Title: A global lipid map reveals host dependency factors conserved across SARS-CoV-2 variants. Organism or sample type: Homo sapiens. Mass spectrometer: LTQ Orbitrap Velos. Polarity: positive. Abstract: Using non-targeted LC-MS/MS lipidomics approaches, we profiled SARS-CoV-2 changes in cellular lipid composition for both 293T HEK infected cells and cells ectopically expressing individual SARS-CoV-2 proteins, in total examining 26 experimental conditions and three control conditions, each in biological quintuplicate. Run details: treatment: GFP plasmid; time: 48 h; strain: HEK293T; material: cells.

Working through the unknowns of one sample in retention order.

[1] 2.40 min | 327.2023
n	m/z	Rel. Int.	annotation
1	98.9843	101
2	133.0863	999	C6H13O3+
3	177.1124	223	C8H17O4+
4	283.1768	40	C12H27O7+
5	327.1998	194	precursor
Best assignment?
Tentatively heptaethylene glycol, OCCOCCOCCOCCOCCOCCOCCO (C14H30O8, [M+H]+). This scan alone may not settle the call.
Candidates for C14H30O8 [M+H]+, with the chance of each: heptaethylene glycol, OCCOCCOCCOCCOCCOCCOCCO: 54%; other: 46%

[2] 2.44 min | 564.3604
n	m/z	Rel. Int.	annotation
1	115.0563	292
2	117.0910	33
3	131.0704	68	C6H11O3+
4	133.0863	999	C6H13O3+ from *CCOCCOCCO
5	159.0828	140
6	177.1126	256	C8H17O4+ from *CCOCCOCCOCCO
7	203.1086	85
Identity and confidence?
Likely dodecaethylene glycol, OCCOCCOCCOCCOCCOCCOCCOCCOCCOCCOCCOCCO (C24H50O13, [M+NH4]+). Class: Organooxygen compounds.
Candidates for C24H50O13 [M+NH4]+, with the chance of each: dodecaethylene glycol, OCCOCCOCCOCCOCCOCCOCCOCCOCCOCCOCCOCCO: 75%; other: 25%

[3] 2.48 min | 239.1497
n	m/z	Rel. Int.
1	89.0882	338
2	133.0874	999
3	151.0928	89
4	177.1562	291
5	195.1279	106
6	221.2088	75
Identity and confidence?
Best ion formula, uncertain: C10H23O6+. This scan alone may not settle the call.

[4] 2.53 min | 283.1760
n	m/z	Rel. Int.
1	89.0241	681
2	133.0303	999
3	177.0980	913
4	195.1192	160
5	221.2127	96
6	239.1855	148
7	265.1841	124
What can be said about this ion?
The ion is C12H27O7+. This scan alone may not settle the call.

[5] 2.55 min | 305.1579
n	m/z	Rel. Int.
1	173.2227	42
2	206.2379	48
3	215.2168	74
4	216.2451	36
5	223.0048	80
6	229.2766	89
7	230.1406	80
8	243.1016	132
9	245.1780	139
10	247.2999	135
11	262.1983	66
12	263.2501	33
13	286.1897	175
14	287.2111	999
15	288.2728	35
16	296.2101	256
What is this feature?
The ion is C12H26NaO7+. Another ion of the same compound would help confirm this. Some main peaks are unassigned, so the spectrum may be mixed.

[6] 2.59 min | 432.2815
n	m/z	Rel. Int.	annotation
1	115.0565	210
2	131.0713	39
3	133.0863	999	C6H13O3+ from *CCOCCOCCO
4	159.0827	129
5	177.1126	295	C8H17O4+ from *CCOCCOCCOCCO
6	203.1086	97
7	221.1397	52	C10H21O5+ from *CCOCCOCCOCCOCCO
8	371.2260	32
9	415.2565	94	C18H39O10+
What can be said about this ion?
Likely Nonaethylene glycol, OCCOCCOCCOCCOCCOCCOCCOCCOCCO (C18H38O10, [M+NH4]+). Class: Organooxygen compounds.
Candidates for C18H38O10 [M+NH4]+, with the chance of each: Nonaethylene glycol, OCCOCCOCCOCCOCCOCCOCCOCCOCCO: 79%; other: 21%

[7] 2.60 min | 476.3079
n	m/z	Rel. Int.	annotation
1	115.0563	244
2	131.0703	53	C6H11O3+
3	133.0864	999	C6H13O3+ from *CCOCCOCCO
4	159.0831	168
5	177.1124	242	C8H17O4+ from *CCOCCOCCOCCO
6	203.1096	127
7	221.1384	42	C10H21O5+ from *CCOCCOCCOCCOCCO
8	350.3997	47
9	459.2814	76	C20H43O11+
Annotation?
Likely decaethylene glycol, OCCOCCOCCOCCOCCOCCOCCOCCOCCOCCO (C20H42O11, [M+NH4]+). This scan alone may not settle the call.
Candidates for C20H42O11 [M+NH4]+, with the chance of each: decaethylene glycol, OCCOCCOCCOCCOCCOCCOCCOCCOCCOCCO: 72%; other: 28%

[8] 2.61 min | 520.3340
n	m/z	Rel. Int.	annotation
1	115.0562	204
2	128.9539	50
3	131.0709	40	C6H11O3+
4	133.0863	999	C6H13O3+ from *CCOCCOCCO
5	159.0829	162
6	177.1126	282	C8H17O4+ from *CCOCCOCCOCCO
7	203.1087	95
8	221.1383	41	C10H21O5+ from *CCOCCOCCOCCOCCO
9	264.2696	117	C18H34N+
10	324.0298	41
11	502.5004	100
Best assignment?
Likely undecaethylene glycol, OCCOCCOCCOCCOCCOCCOCCOCCOCCOCCOCCO (C22H46O12, [M+NH4]+). Class: Organooxygen compounds.
Candidates for C22H46O12 [M+NH4]+, with the chance of each: undecaethylene glycol, OCCOCCOCCOCCOCCOCCOCCOCCOCCOCCOCCO: 80%; other: 20%

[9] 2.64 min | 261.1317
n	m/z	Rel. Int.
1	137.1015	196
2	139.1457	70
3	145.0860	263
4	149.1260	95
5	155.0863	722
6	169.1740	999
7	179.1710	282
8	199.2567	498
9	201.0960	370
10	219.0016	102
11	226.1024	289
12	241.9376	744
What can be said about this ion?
Best ion formula, uncertain: C10H22NaO6+. This scan alone may not settle the call. Some main peaks are unassigned, so the spectrum may be mixed.

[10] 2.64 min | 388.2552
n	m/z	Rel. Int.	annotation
1	97.8549	44
2	115.0561	178
3	127.9171	49
4	133.0864	999	C6H13O3+ from *CCOCCOCCO
5	138.8937	41
6	152.9870	45
7	158.8871	47
8	159.0827	220
9	177.1124	215	C8H17O4+ from *CCOCCOCCOCCO
10	203.1090	145
11	232.7575	51
12	245.8498	47
13	284.8399	48
14	291.2794	48
15	292.7844	45
16	313.8387	45
17	347.3464	53
18	371.2287	232	C16H35O9+
Which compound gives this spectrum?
Likely Octaethylene glycol, OCCOCCOCCOCCOCCOCCOCCOCCO (C16H34O9, [M+NH4]+).
Candidates for C16H34O9 [M+NH4]+, with the chance of each: Octaethylene glycol, OCCOCCOCCOCCOCCOCCOCCOCCO: 77%; other: 23%

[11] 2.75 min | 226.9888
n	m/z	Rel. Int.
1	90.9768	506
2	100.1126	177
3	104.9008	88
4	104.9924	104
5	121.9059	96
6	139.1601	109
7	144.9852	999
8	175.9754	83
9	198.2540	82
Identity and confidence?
Reads as inorganic or metal-containing ion.

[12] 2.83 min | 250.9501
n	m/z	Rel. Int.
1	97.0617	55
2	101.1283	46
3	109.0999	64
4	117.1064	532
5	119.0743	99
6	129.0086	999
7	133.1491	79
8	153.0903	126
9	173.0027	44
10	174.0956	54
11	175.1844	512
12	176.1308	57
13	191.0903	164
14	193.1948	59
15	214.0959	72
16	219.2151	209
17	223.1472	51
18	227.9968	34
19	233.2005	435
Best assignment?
Best ion formula, uncertain: C7H2Cl2N4NaO+. This scan alone may not settle the call. Some main peaks are unassigned, so the spectrum may be mixed.

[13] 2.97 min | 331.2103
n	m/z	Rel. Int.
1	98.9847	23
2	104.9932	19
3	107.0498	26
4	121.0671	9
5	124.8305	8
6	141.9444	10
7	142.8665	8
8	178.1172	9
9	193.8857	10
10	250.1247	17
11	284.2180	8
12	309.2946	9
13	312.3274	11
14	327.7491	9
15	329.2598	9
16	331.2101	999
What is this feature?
Best ion formula, uncertain: C15H32NaO6+. Another ion of the same compound would help confirm this.

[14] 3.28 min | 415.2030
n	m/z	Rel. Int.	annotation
1	102.8625	15
2	110.1081	15
3	119.0857	149	C9H11+
4	119.9793	19
5	135.0051	16
6	214.2246	16
7	412.2313	18
8	415.2022	999	precursor
Best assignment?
Likely tetramethylrhodamine ethyl ester(1+), CCOC(=O)c1ccccc1-c1c2ccc(=[N+](C)C)cc-2oc2cc(N(C)C)ccc12 (C26H27N2O3, [M]+).
Candidates for C26H27N2O3 [M]+, with the chance of each: tetramethylrhodamine ethyl ester(1+), CCOC(=O)c1ccccc1-c1c2ccc(=[N+](C)C)cc-2oc2cc(N(C)C)ccc12: 77%; other: 23%

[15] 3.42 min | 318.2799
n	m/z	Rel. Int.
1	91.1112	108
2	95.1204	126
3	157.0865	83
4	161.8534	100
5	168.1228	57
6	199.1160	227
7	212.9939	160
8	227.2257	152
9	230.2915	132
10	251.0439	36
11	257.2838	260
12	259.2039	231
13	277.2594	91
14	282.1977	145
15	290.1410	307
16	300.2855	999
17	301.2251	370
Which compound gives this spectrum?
Best ion formula, uncertain: C21H36NO+. Some main peaks are unassigned, so the spectrum may be mixed.

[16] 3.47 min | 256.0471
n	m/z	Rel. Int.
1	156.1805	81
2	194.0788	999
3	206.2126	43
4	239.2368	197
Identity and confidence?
The ion is C11H14NO2S2+. This scan alone may not settle the call. Some main peaks are unassigned, so the spectrum may be mixed.

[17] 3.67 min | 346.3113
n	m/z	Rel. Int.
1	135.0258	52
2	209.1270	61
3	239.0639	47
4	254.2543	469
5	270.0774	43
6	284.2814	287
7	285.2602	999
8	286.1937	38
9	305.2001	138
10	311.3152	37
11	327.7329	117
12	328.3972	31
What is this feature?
Best ion formula, uncertain: C23H40NO+. This scan alone may not settle the call. Some main peaks are unassigned, so the spectrum may be mixed.

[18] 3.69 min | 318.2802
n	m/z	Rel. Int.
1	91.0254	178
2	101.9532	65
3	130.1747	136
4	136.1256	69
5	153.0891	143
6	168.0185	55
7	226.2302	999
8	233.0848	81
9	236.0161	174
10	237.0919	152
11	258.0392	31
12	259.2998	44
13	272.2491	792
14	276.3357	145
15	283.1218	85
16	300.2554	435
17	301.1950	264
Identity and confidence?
Best ion formula, uncertain: C21H36NO+.

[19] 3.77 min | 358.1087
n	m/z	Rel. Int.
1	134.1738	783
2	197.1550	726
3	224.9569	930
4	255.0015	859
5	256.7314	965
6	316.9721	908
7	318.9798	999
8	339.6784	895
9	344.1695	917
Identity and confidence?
Best ion formula, uncertain: C16H22Cl2N3O2+.
